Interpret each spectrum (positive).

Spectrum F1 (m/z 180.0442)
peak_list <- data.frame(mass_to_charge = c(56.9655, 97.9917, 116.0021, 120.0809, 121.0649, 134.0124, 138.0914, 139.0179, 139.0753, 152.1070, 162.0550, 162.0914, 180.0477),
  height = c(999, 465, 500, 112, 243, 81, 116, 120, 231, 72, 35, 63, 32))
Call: Likely calcium adduct ion: CaC6H10N3O+. It comes off at 242 s.

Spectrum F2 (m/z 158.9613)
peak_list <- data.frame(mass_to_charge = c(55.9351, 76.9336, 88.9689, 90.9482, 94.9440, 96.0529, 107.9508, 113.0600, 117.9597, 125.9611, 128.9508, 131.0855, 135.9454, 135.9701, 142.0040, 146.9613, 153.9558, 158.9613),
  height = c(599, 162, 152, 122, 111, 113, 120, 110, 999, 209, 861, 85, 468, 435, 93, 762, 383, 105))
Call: Likely inorganic or metal-containing ion. It comes off at 244 s.

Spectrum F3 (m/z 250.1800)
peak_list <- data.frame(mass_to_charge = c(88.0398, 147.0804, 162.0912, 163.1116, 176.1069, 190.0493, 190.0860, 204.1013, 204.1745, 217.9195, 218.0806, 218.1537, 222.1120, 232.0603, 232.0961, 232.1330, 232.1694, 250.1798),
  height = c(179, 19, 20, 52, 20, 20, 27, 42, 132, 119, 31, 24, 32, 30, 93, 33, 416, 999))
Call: Neutral losses: H2O to 232.1694, CH2O2 to 204.1745. Assigned ions: 232.1694 C15H22NO+, 88.0398 C3H6NO2+. Ion C15H24NO2+, likely [M+H]+ of C15H23NO2; structure open. It comes off at 244 s.

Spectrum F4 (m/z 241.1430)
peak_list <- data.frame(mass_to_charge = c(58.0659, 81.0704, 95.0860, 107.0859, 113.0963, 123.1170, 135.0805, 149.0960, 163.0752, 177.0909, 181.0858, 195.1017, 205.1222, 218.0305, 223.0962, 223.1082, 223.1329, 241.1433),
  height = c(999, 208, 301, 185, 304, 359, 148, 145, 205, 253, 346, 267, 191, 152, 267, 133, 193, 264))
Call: Neutral losses: H2O to 223.1329, 2 H2O to 205.1222, C2H6O to 195.1017, C6H10O4 to 95.0860. Ion C13H21O4+, likely [M+H]+ of C13H20O4; structure open. It comes off at 244 s.

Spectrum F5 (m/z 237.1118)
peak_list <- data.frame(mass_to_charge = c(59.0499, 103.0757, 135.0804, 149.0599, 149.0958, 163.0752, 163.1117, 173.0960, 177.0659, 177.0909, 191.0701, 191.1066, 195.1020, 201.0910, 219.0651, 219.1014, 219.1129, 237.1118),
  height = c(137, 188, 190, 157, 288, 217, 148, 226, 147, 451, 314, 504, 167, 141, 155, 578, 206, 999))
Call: Neutral losses: H2O to 219.1014, CH2O2 to 191.1066, C2H6O to 191.0701, C2H4O2 to 177.0909. Composition C13H17O4+; not identified further. This scan alone may not settle the call. It comes off at 244 s.

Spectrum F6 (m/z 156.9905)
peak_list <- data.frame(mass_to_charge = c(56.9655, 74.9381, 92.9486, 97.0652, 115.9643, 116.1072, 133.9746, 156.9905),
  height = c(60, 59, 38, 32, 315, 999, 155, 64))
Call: Likely inorganic or metal-containing ion. This scan alone may not settle the call. It comes off at 250 s.

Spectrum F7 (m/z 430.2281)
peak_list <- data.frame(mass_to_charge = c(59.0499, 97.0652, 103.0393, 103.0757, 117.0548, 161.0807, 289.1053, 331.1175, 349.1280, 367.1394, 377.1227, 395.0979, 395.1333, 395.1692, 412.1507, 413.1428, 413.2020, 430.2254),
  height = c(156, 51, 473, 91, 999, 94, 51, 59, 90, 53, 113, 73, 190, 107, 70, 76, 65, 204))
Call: Fragments: 117.0548 C5H9O3+, 103.0393 C4H7O3+. Tentatively COC(=O)COCCOCCOCCOCCOCCOCCOCC(=O)O (C17H32O11, [M+NH4]+). Likely class: Carboxylic acids and derivatives. It comes off at 251 s.
Possible structures for C17H32O11 [M+NH4]+ (probability): COC(=O)COCCOCCOCCOCCOCCOCCOCC(=O)O, p=0.52; something else, p=0.48

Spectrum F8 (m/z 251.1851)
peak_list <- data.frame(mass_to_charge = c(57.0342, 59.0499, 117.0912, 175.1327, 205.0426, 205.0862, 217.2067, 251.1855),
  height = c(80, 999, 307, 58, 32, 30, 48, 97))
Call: Main product ions: 175.1327 C9H19O3+, 117.0912 C6H13O2+, 59.0499 C3H7O+, 57.0342 C3H5O+. Tentatively Tetrapropylene glycol, CC(O)COC(C)COC(C)COC(C)CO or a related isomer (C12H26O5, [M+H]+). Likely class: Organooxygen compounds. It comes off at 251 s.
Possible structures for C12H26O5 [M+H]+ (probability): Tetrapropylene glycol, CC(O)COC(C)COC(C)COC(C)CO, p=0.23; CC(O)COCC(C)OC(C)COCC(C)O, p=0.11; something else, p=0.66

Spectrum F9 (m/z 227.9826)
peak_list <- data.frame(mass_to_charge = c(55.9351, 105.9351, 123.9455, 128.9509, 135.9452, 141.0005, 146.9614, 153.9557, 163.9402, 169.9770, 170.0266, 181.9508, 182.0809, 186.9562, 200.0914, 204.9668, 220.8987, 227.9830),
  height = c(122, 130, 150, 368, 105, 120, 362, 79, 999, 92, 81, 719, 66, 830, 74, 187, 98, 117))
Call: Likely inorganic or metal-containing ion. It comes off at 251 s.

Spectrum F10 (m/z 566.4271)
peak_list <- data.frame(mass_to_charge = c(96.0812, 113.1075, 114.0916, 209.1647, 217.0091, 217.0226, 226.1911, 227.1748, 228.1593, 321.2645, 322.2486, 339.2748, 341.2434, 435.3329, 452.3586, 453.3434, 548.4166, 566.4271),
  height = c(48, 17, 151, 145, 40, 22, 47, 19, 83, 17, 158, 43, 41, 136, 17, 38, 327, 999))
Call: Tentatively O=C1CCCCCNC(=O)CCCCCNC(=O)CCCCCNC(=O)CCCCCNC(=O)CCCCCN1 (C30H55N5O5, [M+H]+). It comes off at 255 s.
Possible structures for C30H55N5O5 [M+H]+ (probability): O=C1CCCCCNC(=O)CCCCCNC(=O)CCCCCNC(=O)CCCCCNC(=O)CCCCCN1, p=0.58; something else, p=0.42

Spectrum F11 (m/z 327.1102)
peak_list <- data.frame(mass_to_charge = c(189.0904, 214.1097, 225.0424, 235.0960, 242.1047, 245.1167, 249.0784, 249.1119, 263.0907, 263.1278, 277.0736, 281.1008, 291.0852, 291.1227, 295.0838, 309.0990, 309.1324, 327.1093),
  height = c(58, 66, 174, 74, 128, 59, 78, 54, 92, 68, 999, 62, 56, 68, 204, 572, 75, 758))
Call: Neutral losses: CH4O to 295.0838. Ion C15H20ClN2O4+, likely [M+H]+ of C15H19ClN2O4; structure open. It comes off at 256 s.

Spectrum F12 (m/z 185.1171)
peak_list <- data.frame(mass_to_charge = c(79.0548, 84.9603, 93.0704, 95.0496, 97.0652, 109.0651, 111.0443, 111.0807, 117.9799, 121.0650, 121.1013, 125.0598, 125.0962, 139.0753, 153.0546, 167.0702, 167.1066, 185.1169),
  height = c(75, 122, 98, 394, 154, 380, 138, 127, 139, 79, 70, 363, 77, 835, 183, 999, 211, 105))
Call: Neutral losses: H2O to 167.1066, C2H6O to 139.0753. Ion C10H17O3+, likely [M+H]+ of C10H16O3; structure open. It comes off at 259 s.

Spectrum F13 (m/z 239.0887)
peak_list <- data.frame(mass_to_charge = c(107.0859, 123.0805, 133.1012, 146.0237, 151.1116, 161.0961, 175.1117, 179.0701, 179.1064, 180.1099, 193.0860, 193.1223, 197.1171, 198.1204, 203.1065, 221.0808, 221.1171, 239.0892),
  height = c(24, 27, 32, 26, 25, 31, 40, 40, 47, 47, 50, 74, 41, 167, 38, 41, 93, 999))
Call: Composition C10H16NaO5+; not identified further. This scan alone may not settle the call. It comes off at 261 s.

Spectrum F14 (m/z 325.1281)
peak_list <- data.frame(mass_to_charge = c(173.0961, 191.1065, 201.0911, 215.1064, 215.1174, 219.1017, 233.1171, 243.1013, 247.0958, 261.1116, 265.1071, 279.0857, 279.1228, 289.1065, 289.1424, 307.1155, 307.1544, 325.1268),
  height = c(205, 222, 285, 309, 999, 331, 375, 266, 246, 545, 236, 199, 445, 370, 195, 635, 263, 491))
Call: Neutral losses: CH2O2 to 279.1228, C2H4O2 to 265.1071, CH2O2 + H2O to 261.1116. Fragment formulas: 289.1065 C16H17O5+, 279.1228 C15H19O5+, 261.1116 C15H17O4+, 233.1171 C14H17O3+, 219.1017 C13H15O3+, 215.1064 C14H15O2+. Ion C16H21O7+, likely [M+H]+ of C16H20O7; structure open. It comes off at 262 s.

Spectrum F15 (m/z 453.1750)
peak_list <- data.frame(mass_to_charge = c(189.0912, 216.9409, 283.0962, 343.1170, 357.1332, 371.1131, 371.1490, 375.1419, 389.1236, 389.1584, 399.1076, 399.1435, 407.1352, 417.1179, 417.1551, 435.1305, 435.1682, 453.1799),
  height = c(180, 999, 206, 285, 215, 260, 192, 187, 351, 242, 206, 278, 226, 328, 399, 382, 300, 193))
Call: Neutral losses: 2 H2O to 417.1551, C2H6O to 407.1352, 3 H2O to 399.1435. Ion C22H29O10+, likely [M+H]+ of C22H28O10; structure open. It comes off at 263 s.

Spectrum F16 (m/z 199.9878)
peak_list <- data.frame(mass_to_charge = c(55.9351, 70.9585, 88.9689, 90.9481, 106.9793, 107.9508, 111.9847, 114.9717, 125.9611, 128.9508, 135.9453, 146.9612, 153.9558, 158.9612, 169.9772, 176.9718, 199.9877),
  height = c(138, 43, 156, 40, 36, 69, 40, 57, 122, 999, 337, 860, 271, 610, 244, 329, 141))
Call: Likely inorganic or metal-containing ion. It comes off at 264 s.

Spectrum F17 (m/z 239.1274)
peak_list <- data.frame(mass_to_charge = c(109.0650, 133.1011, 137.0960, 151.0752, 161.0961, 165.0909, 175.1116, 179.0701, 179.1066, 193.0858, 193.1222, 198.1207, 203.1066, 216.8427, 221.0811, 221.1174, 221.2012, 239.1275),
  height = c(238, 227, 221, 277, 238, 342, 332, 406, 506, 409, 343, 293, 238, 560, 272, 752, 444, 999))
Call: Neutral losses: H2O to 221.1174, CH2O2 to 193.1222, C2H6O to 193.0858, C2H4O2 to 179.1066. Ion C13H19O4+, likely [M+H]+ of C13H18O4; structure open. It comes off at 265 s.

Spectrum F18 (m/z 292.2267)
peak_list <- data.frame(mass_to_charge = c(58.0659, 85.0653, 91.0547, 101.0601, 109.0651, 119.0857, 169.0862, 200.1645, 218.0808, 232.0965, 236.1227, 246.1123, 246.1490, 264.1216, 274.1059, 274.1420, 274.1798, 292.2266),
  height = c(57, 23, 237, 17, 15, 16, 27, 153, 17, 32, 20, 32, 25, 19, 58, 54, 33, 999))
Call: Assigned ions: 200.1645 C11H22NO2+, 91.0547 C7H7+. Ion C18H30NO2+, likely [M]+ of C18H30NO2; structure open. It comes off at 266 s.
Possible structures (probability): C[N+](C)(CCCCCCCCC(=O)O)Cc1ccccc1 as [M]+ (in silico), p=0.16; 11-(benzylamino)undecanoic acid, O=C(O)CCCCCCCCCCNCc1ccccc1 as [M+H]+, p=0.05; something else, p=0.79

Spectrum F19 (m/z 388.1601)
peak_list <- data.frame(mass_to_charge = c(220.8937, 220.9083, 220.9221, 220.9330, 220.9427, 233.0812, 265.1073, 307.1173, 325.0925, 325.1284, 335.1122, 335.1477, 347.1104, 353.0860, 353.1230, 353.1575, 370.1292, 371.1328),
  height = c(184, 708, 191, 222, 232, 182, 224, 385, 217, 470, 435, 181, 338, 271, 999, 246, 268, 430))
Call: Neutral losses: H2O + NH3 to 353.1230. Fragment formulas: 353.1230 C17H21O8+, 335.1122 C17H19O7+, 325.1284 C16H21O7+. Ion C17H26NO9+, likely [M+NH4]+ of C17H22O9; structure open. It comes off at 266 s.

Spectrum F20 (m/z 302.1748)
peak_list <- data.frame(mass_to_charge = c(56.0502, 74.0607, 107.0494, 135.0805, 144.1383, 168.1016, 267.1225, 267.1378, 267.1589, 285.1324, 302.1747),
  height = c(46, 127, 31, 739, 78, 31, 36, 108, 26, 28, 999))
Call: Neutral losses: H2O + NH3 to 267.1378. Tentatively 4-[2-[4-(3-amino-2-hydroxypropoxy)phenyl]propan-2-yl]phenol, CC(C)(c1ccc(O)cc1)c1ccc(OCC(O)CN)cc1 or a related isomer (C18H23NO3, [M+H]+). Likely class: Benzene and substituted derivatives. It comes off at 267 s.
Possible structures for C18H23NO3 [M+H]+ (probability): 4-[2-[4-(3-amino-2-hydroxypropoxy)phenyl]propan-2-yl]phenol, CC(C)(c1ccc(O)cc1)c1ccc(OCC(O)CN)cc1, p=0.42; something else, p=0.58

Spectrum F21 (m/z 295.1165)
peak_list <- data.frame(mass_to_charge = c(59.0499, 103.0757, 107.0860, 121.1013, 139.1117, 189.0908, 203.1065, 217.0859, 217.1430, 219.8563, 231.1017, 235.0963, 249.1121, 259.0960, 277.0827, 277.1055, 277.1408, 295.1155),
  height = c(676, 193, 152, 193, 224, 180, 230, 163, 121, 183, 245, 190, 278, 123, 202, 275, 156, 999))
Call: Neutral losses: H2O to 277.1055, CH2O2 to 249.1121, C2H4O2 to 235.0963, CH2O2 + H2O to 231.1017. Small ions: 139.1117 C9H15O+, 121.1013 C9H13+, 107.0860 C8H11+, 103.0757 C5H11O2+. It comes off at 268 s.

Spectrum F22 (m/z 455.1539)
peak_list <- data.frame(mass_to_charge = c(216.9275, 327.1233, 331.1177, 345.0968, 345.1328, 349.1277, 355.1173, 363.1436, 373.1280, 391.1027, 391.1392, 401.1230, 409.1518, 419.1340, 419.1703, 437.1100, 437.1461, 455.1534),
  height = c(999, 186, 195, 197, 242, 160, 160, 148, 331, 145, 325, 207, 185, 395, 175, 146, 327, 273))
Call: Neutral losses: 2 H2O to 419.1340, 3 H2O to 401.1230, CH2O2 + H2O to 391.1392. Ion C21H27O11+, likely [M+H]+ of C21H26O11; structure open. It comes off at 269 s.

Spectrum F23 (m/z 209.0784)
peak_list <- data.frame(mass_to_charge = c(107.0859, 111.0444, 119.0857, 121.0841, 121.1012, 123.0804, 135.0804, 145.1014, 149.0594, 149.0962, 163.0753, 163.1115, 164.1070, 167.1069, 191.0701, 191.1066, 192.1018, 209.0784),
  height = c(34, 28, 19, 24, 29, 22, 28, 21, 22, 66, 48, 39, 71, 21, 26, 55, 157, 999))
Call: Composition C9H14NaO4+; not identified further. Another ion of the same compound would help confirm this. It comes off at 270 s.

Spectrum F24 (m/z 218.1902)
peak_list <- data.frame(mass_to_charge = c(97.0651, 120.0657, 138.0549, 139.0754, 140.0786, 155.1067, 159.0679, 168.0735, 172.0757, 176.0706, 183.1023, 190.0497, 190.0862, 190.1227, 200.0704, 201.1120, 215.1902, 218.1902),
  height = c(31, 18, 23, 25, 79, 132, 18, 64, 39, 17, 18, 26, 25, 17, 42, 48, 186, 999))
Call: Not annotated. It comes off at 271 s.

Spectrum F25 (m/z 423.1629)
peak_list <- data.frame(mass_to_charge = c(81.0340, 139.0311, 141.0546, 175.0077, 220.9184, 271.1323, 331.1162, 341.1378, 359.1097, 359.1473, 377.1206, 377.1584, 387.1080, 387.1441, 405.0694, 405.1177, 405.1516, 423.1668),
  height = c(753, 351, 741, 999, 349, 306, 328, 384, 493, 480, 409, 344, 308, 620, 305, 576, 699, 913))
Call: Neutral losses: CH2O2 to 377.1584, CH2O2 + H2O to 359.1473. Ion C21H27O9+, likely [M+H]+ of C21H26O9; structure open. This scan alone may not settle the call. It comes off at 272 s.

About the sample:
Source given for the study: environmental samples
Extract: PPL solid-phase extraction
Material: algae extract 45% in marine DOM
Method: laboratory 8
Title: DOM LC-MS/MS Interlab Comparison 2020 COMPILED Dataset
